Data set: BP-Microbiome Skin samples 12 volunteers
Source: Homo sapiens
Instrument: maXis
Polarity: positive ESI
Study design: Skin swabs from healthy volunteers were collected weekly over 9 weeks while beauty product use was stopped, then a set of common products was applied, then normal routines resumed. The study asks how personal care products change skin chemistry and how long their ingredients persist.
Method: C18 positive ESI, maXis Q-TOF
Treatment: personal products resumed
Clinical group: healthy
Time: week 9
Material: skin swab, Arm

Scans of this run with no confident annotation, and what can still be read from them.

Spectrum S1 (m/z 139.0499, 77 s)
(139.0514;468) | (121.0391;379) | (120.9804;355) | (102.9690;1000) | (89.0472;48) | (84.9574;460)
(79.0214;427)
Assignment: Composition C6H7N2O2+; not identified further. A better scan would help confirm this. Much of the strong signal is not assigned to this ion.

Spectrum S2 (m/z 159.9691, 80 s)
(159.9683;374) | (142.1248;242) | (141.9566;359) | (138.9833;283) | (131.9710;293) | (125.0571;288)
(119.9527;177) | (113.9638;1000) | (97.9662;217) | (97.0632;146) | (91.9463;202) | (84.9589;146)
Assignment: Ion formula probably C4H2NO4S+. A better scan would help confirm this.

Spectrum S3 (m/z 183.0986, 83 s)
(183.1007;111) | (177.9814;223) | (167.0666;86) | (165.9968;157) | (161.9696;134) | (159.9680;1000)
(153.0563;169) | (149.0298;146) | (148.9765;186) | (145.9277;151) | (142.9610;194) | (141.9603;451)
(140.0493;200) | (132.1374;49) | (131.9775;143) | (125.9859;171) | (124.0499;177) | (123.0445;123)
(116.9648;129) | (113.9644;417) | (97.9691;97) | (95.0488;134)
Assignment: Likely inorganic or metal-containing ion. A better scan would help confirm this.

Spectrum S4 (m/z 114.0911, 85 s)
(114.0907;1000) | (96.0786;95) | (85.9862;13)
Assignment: Composition C6H12NO+; not identified further. A better scan would help confirm this.

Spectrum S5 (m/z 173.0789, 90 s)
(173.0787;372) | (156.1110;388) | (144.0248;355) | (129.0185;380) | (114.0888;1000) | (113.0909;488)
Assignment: Ion formula probably C6H14NaO4+. This ion alone may not settle the call. Much of the strong signal is not assigned to this ion.

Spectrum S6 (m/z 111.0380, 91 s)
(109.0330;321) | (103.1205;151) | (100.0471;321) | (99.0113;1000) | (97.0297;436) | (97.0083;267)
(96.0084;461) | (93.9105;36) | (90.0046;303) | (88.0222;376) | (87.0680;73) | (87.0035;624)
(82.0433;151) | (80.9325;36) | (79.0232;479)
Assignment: Unassigned.

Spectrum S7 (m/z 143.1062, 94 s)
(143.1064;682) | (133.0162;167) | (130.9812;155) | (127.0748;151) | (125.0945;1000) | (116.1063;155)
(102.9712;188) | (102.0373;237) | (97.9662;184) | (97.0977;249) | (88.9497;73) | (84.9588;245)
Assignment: Composition C8H15O2+; not identified further. A better scan would help confirm this.

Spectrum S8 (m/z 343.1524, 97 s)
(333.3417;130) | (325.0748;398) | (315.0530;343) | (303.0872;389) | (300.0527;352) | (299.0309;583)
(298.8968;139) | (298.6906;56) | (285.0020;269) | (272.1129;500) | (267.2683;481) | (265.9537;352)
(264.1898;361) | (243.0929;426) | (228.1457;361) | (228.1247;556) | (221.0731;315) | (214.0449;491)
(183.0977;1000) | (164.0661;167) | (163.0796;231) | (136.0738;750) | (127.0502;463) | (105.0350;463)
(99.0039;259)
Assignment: Ion formula probably C20H23O5+. A better scan would help confirm this. Much of the strong signal is not assigned to this ion.

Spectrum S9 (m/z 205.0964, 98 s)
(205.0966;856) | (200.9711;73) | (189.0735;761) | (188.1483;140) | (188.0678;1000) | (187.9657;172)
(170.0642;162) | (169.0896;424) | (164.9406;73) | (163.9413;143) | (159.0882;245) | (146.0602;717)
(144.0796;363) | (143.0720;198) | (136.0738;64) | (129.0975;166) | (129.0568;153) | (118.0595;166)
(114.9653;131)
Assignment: Composition C11H13N2O2+; not identified further.

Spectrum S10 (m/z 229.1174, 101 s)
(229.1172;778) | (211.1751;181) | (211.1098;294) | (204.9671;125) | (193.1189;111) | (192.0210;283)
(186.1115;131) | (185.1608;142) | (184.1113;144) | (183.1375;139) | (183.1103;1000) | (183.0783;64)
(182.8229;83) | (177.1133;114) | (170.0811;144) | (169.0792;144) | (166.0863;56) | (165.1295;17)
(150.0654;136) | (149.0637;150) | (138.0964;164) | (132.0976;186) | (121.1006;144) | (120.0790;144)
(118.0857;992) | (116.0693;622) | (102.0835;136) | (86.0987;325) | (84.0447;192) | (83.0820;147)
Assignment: Ion formula probably C10H17N2O4+.

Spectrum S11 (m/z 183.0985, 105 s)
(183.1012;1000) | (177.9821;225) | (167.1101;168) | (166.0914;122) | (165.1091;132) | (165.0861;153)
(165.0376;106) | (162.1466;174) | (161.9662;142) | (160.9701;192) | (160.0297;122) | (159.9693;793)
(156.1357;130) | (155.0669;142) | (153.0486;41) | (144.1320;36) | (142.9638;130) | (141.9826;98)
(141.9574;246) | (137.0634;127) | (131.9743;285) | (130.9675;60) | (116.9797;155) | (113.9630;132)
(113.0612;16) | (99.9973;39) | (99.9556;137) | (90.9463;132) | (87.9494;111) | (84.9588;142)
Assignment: Likely inorganic or metal-containing ion. A better scan would help confirm this.

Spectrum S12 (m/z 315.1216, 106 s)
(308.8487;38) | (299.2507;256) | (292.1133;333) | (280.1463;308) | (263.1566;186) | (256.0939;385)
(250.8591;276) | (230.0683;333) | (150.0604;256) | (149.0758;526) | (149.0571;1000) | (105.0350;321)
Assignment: Ion formula probably C18H19O5+. A better scan would help confirm this. Much of the strong signal is not assigned to this ion.

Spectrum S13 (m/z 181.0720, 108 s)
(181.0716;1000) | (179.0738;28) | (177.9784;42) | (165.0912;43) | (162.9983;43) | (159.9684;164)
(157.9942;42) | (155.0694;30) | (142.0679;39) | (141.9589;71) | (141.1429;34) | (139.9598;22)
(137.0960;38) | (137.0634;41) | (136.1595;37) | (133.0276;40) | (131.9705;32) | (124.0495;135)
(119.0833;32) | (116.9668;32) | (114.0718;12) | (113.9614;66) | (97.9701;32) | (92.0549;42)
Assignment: Ion formula probably C7H9N4O2+. This spectrum alone may not be enough to confirm it.

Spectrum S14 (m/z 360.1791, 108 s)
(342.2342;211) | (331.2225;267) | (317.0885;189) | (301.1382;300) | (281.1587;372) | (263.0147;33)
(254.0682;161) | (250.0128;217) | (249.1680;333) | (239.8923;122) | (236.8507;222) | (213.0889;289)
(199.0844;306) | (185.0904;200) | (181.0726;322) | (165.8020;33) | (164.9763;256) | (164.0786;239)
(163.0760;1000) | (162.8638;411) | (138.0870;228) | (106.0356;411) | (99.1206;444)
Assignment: Ion formula probably C20H26NO5+. A better scan would help confirm this. Much of the strong signal is not assigned to this ion.

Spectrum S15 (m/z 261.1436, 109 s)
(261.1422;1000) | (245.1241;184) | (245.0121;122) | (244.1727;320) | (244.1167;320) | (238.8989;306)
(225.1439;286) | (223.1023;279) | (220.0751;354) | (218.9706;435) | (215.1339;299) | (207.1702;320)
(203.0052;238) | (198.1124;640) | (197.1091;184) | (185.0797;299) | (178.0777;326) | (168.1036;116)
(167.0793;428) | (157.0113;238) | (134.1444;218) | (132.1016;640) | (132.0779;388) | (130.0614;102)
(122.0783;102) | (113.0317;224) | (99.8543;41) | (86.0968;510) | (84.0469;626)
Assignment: Tentatively gamma-Glutamylleucine, CC(C)CC(NC(=O)CCC(N)C(=O)O)C(=O)O or a related isomer (C11H20N2O5, [M+H]+).

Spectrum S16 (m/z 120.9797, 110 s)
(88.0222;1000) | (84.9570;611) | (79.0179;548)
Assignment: Likely inorganic or metal-containing ion. A better scan would help confirm this.
